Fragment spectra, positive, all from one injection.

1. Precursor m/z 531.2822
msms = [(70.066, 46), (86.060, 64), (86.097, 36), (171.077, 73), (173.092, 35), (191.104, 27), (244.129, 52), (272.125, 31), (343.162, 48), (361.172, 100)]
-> By mass alone: 173.092 C7H13N2O3+, 171.077 C7H11N2O3+, 86.097 C5H12N+, 86.060 C4H8NO+, 70.066 C4H8N+. Possible markers: 86.097 (leucine or isoleucine immonium), 70.066 (proline immonium). Tentative formulas, best first: C27H39N4O7+ (score 0.15, explains 100%). Eluted at 2.1 min.

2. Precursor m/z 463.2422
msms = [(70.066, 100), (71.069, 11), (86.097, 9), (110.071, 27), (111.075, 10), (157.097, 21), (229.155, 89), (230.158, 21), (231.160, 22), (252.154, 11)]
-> By mass alone: 157.097 C7H13N2O2+, 110.071 C5H8N3+, 86.097 C5H12N+, 70.066 C4H8N+. Possible markers: 110.071 (histidine immonium), 70.066 (proline immonium). Eluted at 4.9 min.

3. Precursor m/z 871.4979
msms = [(70.066, 100, "C4H8N+"), (86.097, 20, "C5H12N+"), (120.081, 15, "C8H10N+"), (183.149, 22, "C10H19N2O+"), (185.165, 12, "C10H21N2O+"), (199.108, 17, "C9H15N2O3+"), (213.160, 12, "C11H21N2O2+"), (217.134, 34, "C13H17N2O+"), (227.103, 18, "C10H15N2O4+"), (344.182, 25, "C15H26N3O6+")]
-> Best ion formula, uncertain: C43H67N8O11+. The call may need more than this one scan. Eluted at 6.8 min.

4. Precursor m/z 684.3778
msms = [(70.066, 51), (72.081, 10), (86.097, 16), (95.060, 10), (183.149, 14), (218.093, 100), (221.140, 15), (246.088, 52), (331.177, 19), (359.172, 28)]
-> By mass alone: 95.060 C5H7N2+, 86.097 C5H12N+, 72.081 C4H10N+, 70.066 C4H8N+. Possible markers: 86.097 (leucine or isoleucine immonium), 70.066 (proline immonium). Eluted at 6.0 min.

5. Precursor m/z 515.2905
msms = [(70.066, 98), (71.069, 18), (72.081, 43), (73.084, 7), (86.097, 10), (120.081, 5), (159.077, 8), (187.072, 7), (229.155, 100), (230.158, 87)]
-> Best ion formula, uncertain: C23H40N5O8+. The selected precursor is its M+1 isotope peak. Eluted at 5.5 min.

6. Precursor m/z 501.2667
msms = [(70.066, 42, "C4H8N+"), (72.081, 29, "C4H10N+"), (86.060, 51, "C4H8NO+"), (86.097, 14, "C5H12N+"), (129.102, 26, "C6H13N2O+"), (143.082, 40, "C6H11N2O2+"), (171.077, 100, "C7H11N2O3+"), (270.146, 35, "C12H20N3O4+"), (302.171, 23, "C13H24N3O5+"), (345.177, 86, "C14H25N4O6+")]
-> Best ion formula, uncertain: C21H37N6O8+. Eluted at 3.0 min.

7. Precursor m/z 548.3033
msms = [(70.066, 100, "C4H8N+"), (72.081, 10, "C4H10N+"), (84.045, 5, "C4H6NO+"), (86.097, 14, "C5H12N+"), (136.076, 19, "C8H10NO+"), (183.149, 52, "C10H19N2O+"), (189.124, 10, "C8H17N2O3+"), (211.144, 34, "C11H19N2O2+"), (235.145, 9, "C13H19N2O2+"), (286.177, 69, "C13H24N3O4+")]
-> Best ion formula, uncertain: C25H43N5NaO7+. Another ion of the same compound would help confirm this. Eluted at 4.7 min.

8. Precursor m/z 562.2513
msms = [(70.066, 100, "C4H8N+"), (72.081, 5, "C4H10N+"), (86.097, 16, "C5H12N+"), (171.077, 15, "C7H11N2O3+"), (183.149, 72, "C10H19N2O+"), (211.144, 41, "C11H19N2O2+"), (219.080, 12), (247.075, 7), (316.187, 31, "C14H26N3O5+"), (330.202, 7, "C15H28N3O5+")]
-> Likely formula C23H39N5O9S ([M+H]+, ion C23H40N5O9S+). Class: Polypeptides. Eluted at 4.5 min.
Chance of each structure for C23H39N5O9S [M+H]+: 0.11 CSCCC(NC(=O)C(N)CC(=O)O)C(=O)N1CCCC1C(=O)NC(CC(C)C)C(=O)NC(CO)C(=O)O (in silico) | 0.89 not listed

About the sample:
Source given for the study: 818|Bacteroides thetaiotaomicron
MS platform: Q Exactive
Preparation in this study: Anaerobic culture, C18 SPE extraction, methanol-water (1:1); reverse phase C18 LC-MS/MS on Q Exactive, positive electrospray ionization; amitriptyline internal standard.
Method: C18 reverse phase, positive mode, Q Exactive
Medium: PSB
Treatment: Mayonnaise extract
Time: 0 h
Extract: C18 SPE, methanol-water (1:1)
Project: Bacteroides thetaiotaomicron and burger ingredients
